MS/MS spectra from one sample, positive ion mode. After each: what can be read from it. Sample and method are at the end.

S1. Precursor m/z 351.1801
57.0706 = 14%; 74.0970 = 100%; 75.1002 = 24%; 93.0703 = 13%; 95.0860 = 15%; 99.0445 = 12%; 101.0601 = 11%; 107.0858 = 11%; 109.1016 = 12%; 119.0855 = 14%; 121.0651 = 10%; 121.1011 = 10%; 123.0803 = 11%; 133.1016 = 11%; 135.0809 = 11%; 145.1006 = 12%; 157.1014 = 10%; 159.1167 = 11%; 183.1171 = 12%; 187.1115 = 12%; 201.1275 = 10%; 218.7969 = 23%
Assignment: C19H27O6+; most likely C19H26O6 as [M+H]+. No structure assigned. Confidence 0.79. Retention time: 5.9 min.
Peak assignments: 57.0706 C4H9+; 93.0703 C7H9+; 95.0860 C7H11+; 99.0445 C5H7O2+; 101.0601 C5H9O2+; 107.0858 C8H11+; 109.1016 C8H13+; 119.0855 C9H11+; 121.0651 C8H9O+; 121.1011 C9H13+; 123.0803 C8H11O+; 133.1016 C10H13+; 135.0809 C9H11O+; 145.1006 C11H13+; 157.1014 C12H13+; 159.1167 C12H15+; 183.1171 C14H15+; 187.1115 C13H15O+; 201.1275 C14H17O+

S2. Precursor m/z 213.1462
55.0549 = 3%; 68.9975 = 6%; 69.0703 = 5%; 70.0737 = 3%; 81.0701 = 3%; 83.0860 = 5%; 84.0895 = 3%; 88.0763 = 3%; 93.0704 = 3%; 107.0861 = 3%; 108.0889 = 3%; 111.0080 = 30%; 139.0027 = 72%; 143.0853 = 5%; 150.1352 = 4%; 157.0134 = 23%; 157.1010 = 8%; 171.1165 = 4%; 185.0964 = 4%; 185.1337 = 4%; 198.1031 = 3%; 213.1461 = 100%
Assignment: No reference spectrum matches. Formula: undetermined. Retention time: 6.0 min.

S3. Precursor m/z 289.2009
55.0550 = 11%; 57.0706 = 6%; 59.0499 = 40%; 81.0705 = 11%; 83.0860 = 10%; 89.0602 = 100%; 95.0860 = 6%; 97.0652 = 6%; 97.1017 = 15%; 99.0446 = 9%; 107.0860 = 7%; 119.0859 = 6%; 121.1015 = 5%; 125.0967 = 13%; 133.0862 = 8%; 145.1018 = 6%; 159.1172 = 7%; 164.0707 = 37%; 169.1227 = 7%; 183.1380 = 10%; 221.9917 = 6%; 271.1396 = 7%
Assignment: The ion is C15H29O5+. A better scan would help confirm this. Confidence 0.92. Retention time: 6.0 min.
Peak assignments: 55.0550 C4H7+; 57.0706 C4H9+; 59.0499 C3H7O+; 81.0705 C6H9+; 83.0860 C6H11+; 89.0602 C4H9O2+; 95.0860 C7H11+; 97.0652 C6H9O+; 97.1017 C7H13+; 99.0446 C5H7O2+; 107.0860 C8H11+; 119.0859 C9H11+; 121.1015 C9H13+; 125.0967 C8H13O+; 133.0862 C6H13O3+; 145.1018 C11H13+; 159.1172 C12H15+; 169.1227 C10H17O2+; 183.1380 C11H19O2+

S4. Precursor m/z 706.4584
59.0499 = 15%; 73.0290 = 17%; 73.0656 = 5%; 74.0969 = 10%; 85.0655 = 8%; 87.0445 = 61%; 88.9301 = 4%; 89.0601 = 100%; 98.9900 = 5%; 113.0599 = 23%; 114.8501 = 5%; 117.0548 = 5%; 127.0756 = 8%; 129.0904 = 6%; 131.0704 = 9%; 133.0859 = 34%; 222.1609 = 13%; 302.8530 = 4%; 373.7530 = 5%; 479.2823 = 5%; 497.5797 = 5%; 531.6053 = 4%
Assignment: Best ion formula, uncertain: C32H68NO15+. Confidence 0.51. Retention time: 6.0 min.
Peak assignments: 59.0499 C3H7O+; 73.0290 C3H5O2+; 73.0656 C4H9O+; 85.0655 C5H9O+; 87.0445 C4H7O2+; 89.0601 C4H9O2+; 113.0599 C6H9O2+; 117.0548 C5H9O3+; 127.0756 C7H11O2+; 129.0904 C7H13O2+; 131.0704 C6H11O3+; 133.0859 C6H13O3+; 222.1609 C14H22O2+•

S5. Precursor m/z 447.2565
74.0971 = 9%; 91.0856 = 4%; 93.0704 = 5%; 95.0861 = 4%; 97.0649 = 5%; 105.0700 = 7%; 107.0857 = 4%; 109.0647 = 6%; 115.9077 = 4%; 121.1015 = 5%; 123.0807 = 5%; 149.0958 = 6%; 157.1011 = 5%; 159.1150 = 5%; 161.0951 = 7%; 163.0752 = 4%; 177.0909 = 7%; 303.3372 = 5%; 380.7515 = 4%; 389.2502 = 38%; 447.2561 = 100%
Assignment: Best ion formula, uncertain: C20H40NaO9+. This ion alone may not settle the call. Confidence 0.81. Retention time: 6.0 min.
Peak assignments: 93.0704 C7H9+; 95.0861 C7H11+; 97.0649 C6H9O+; 105.0700 C8H9+; 107.0857 C8H11+; 109.0647 C7H9O+; 121.1015 C9H13+; 123.0807 C8H11O+; 149.0958 C10H13O+; 157.1011 C12H13+; 163.0752 C10H11O2+; 177.0909 C11H13O2+; 447.2561 C20H40NaO9+ precursor

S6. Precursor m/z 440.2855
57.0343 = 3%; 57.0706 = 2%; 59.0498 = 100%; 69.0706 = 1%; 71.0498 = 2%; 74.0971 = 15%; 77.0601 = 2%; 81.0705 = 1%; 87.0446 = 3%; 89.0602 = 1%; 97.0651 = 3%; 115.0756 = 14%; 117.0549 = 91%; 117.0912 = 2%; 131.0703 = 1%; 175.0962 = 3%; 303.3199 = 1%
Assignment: C20H42NO9+; most likely C20H38O9 as [M+NH4]+. No structure assigned. Confidence 0.85. Retention time: 6.0 min.
Peak assignments: 59.0498 C3H7O+; 115.0756 C6H11O2+; 117.0549 C5H9O3+

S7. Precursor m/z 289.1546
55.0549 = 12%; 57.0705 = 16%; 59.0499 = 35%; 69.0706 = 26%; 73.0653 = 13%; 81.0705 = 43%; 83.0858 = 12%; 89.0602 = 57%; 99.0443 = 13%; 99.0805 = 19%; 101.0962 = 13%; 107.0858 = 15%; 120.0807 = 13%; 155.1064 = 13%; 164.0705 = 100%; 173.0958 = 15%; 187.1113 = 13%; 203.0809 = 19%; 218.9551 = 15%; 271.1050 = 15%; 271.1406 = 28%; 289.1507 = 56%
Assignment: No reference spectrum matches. Formula: undetermined. Fragments with one fitting formula: 120.0807 C8H10N+, 107.0858 C8H11+, 101.0962 C6H13O+, 99.0805 C6H11O+, 99.0443 C5H7O2+, 89.0602 C4H9O2+, 83.0858 C6H11+, 73.0653 C4H9O+. Retention time: 6.0 min.

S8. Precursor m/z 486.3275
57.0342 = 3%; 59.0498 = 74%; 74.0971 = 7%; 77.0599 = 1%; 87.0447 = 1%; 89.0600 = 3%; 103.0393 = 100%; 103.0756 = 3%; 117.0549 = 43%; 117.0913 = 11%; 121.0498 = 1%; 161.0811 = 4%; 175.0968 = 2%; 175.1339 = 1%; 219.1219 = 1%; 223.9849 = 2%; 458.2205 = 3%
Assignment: C22H48NO10+; most likely C22H44O10 as [M+NH4]+. No structure assigned. Confidence 0.89. Retention time: 6.0 min.
Peak assignments: 59.0498 C3H7O+; 103.0393 C4H7O3+; 117.0549 C5H9O3+; 117.0913 C6H13O2+; 161.0811 C7H13O4+
Possible structures for C22H44O10 [M+NH4]+ (probability): 22% COCCOCCOCCOCCOCCOCCOCCOCCC(=O)OC(C)(C)C; 7% CCOCCOCCOCCOCCOCCOCCOCCOCC(=O)OC(C)(C)C; 3% COCCOCCCOCCOCCOCCOCCOCCOCC(=O)OC(C)(C)C (in silico); 68% something else

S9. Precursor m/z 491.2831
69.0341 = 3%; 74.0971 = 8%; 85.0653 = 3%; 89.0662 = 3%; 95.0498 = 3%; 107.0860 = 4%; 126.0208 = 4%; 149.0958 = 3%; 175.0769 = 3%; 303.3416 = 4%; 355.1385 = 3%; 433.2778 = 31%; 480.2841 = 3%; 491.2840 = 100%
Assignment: C22H44NaO10+; most likely C22H44O10 as [M+Na]+. No structure assigned. Class: Carboxylic acids and derivatives. This ion alone may not settle the call. Confidence 0.83. Retention time: 6.0 min.
Peak assignments: 69.0341 C4H5O+; 85.0653 C5H9O+; 95.0498 C6H7O+; 107.0860 C8H11+; 149.0958 C10H13O+; 433.2778 C20H42NaO8+; 491.2840 C22H44NaO10+ precursor

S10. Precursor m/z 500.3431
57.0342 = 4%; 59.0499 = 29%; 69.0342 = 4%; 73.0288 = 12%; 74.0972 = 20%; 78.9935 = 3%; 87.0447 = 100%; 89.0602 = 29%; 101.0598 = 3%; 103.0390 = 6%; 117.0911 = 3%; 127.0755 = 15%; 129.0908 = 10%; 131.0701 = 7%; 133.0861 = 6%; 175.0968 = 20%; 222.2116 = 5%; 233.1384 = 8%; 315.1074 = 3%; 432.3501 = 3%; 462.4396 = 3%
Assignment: C23H50NO10+; most likely C23H46O10 as [M+NH4]+. No structure assigned. Confidence 0.90. Retention time: 6.0 min.
Peak assignments: 57.0342 C3H5O+; 59.0499 C3H7O+; 69.0342 C4H5O+; 73.0288 C3H5O2+; 87.0447 C4H7O2+; 89.0602 C4H9O2+; 103.0390 C4H7O3+; 127.0755 C7H11O2+; 129.0908 C7H13O2+; 131.0701 C6H11O3+; 133.0861 C6H13O3+; 175.0968 C8H15O4+; 233.1384 C11H21O5+

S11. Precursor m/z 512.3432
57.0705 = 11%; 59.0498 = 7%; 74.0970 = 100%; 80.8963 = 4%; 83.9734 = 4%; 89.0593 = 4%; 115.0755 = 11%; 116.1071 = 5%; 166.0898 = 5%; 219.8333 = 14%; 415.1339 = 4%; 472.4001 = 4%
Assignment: Best ion formula, uncertain: C24H50NO10+. This ion alone may not settle the call. Confidence 0.63. Retention time: 6.0 min.
Peak assignments: 57.0705 C4H9+; 59.0498 C3H7O+; 74.0970 C4H12N+; 115.0755 C6H11O2+; 116.1071 C6H14NO+

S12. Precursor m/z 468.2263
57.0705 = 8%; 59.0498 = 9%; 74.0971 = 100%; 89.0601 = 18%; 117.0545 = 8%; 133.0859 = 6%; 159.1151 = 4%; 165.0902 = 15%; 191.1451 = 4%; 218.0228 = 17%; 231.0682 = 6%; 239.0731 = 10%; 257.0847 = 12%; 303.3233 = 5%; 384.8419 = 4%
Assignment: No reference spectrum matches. Formula: undetermined. Fragments with one fitting formula: 133.0859 C6H13O3+, 117.0545 C5H9O3+, 89.0601 C4H9O2+. Retention time: 6.1 min.

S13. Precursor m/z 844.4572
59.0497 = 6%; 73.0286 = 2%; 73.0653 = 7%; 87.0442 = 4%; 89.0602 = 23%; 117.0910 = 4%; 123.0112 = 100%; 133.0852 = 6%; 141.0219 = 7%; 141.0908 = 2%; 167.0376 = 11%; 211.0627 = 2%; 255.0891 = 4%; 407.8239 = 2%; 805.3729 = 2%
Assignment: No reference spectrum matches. Formula: undetermined. Fragments with one fitting formula: 89.0602 C4H9O2+, 73.0653 C4H9O+, 59.0497 C3H7O+. Retention time: 6.1 min.

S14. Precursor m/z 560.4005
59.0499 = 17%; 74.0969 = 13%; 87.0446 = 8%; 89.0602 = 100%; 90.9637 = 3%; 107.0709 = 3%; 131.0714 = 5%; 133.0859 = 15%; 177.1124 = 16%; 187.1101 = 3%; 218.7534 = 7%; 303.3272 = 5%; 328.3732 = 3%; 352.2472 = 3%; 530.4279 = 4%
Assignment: Best ion formula, uncertain: C26H58NO11+. Confidence 0.69. Retention time: 6.1 min.
Peak assignments: 59.0499 C3H7O+; 87.0446 C4H7O2+; 89.0602 C4H9O2+; 131.0714 C6H11O3+; 133.0859 C6H13O3+; 177.1124 C8H17O4+
Possible structures for C26H54O11 [M+NH4]+ (probability): 28% CCCCCCOCCOCCOCCOCCOCCOCCOCCOCCOCCOCCO; 72% something else

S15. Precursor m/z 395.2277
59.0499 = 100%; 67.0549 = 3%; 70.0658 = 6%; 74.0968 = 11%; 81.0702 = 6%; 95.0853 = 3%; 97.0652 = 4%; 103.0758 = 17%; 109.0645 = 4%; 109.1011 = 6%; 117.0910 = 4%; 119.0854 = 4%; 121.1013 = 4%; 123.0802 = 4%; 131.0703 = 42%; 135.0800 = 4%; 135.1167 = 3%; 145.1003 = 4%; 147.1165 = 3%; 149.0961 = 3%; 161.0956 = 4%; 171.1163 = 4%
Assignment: C18H35O9+; most likely C18H34O9 as [M+H]+. No structure assigned. Confidence 0.75. Retention time: 6.1 min.
Peak assignments: 59.0499 C3H7O+; 81.0702 C6H9+; 103.0758 C5H11O2+; 109.1011 C8H13+; 117.0910 C6H13O2+; 119.0854 C9H11+; 121.1013 C9H13+; 131.0703 C6H11O3+; 135.0800 C9H11O+; 161.0956 C11H13O+; 171.1163 C13H15+

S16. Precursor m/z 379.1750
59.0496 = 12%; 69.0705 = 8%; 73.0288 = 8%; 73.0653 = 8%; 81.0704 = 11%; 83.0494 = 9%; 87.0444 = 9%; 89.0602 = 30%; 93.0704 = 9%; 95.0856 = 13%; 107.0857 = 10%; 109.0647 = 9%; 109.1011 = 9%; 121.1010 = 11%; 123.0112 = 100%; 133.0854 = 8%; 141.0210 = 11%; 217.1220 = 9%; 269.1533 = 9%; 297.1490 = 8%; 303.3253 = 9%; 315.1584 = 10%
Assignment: C20H27O7+; most likely C20H26O7 as [M+H]+. No structure assigned. Retention time: 6.2 min.

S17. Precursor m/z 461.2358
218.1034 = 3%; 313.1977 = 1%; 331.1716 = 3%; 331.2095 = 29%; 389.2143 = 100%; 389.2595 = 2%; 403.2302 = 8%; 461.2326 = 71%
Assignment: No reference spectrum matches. Formula: undetermined. Retention time: 6.2 min.

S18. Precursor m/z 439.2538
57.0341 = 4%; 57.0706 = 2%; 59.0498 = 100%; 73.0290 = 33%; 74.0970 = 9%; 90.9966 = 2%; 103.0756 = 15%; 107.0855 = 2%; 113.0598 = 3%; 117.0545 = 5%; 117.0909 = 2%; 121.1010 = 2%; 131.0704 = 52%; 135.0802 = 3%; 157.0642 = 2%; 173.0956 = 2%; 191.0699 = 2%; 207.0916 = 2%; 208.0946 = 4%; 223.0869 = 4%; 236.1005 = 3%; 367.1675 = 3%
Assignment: Best ion formula, uncertain: C20H39O10+. Confidence 0.58. Retention time: 6.2 min.
Peak assignments: 57.0341 C3H5O+; 59.0498 C3H7O+; 73.0290 C3H5O2+; 103.0756 C5H11O2+; 117.0545 C5H9O3+; 131.0704 C6H11O3+

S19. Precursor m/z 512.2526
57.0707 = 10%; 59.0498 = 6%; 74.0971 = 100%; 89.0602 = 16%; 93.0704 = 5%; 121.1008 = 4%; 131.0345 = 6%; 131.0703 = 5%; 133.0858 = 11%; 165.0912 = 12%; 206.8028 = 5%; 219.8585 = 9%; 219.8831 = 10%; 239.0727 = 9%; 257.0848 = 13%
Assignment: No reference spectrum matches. Formula: undetermined. Fragments with one fitting formula: 165.0912 C10H13O2+, 133.0858 C6H13O3+, 131.0703 C6H11O3+, 131.0345 C5H7O4+, 93.0704 C7H9+, 89.0602 C4H9O2+. Retention time: 6.2 min.

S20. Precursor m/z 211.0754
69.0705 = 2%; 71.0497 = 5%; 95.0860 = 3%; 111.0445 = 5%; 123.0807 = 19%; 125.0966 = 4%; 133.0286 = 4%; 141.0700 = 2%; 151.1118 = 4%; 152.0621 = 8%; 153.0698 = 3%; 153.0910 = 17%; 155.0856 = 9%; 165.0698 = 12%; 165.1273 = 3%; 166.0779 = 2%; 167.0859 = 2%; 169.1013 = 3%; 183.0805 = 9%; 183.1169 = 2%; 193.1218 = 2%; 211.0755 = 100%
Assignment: The ion is C14H11O2+. Retention time: 6.2 min.

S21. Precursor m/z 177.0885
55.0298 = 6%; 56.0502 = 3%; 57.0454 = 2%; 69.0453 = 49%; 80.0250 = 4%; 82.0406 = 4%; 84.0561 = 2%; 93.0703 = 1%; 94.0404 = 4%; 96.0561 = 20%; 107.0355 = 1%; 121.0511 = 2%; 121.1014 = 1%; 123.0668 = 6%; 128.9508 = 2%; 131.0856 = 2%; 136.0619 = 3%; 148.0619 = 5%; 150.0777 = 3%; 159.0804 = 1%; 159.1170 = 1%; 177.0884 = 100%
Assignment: C7H9N6+; most likely C7H8N6 as [M+H]+. No structure assigned. Confidence 0.74. Retention time: 6.2 min.
Peak assignments: 55.0298 C2H3N2+; 56.0502 C3H6N+; 69.0453 C3H5N2+; 80.0250 C3H2N3+; 82.0406 C3H4N3+; 84.0561 C3H6N3+; 94.0404 C4H4N3+; 96.0561 C4H6N3+; 121.0511 C5H5N4+; 123.0668 C5H7N4+; 136.0619 C5H6N5+; 148.0619 C6H6N5+; 150.0777 C6H8N5+; 177.0884 C7H9N6+ precursor

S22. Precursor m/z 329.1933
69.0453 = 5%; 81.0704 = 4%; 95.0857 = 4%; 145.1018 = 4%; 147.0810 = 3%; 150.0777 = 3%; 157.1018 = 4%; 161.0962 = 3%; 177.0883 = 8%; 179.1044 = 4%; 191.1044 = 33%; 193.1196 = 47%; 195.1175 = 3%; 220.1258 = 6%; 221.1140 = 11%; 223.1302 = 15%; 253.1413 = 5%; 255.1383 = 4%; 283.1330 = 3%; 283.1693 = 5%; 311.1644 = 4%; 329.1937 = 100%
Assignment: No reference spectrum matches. Candidate ion formulas, none certain: C13H25N6O4+, score 0.16. Fragments with one fitting formula: 157.1018 C12H13+, 150.0777 C6H8N5+, 145.1018 C11H13+, 95.0857 C7H11+, 81.0704 C6H9+. Retention time: 6.2 min.

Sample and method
Source given for the study: environmental samples
MS platform: Q Exactive HF
Preparation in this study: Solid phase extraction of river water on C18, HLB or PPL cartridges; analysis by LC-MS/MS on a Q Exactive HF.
Extract: PPL solid phase extraction
Material: river water dissolved organic matter
Study: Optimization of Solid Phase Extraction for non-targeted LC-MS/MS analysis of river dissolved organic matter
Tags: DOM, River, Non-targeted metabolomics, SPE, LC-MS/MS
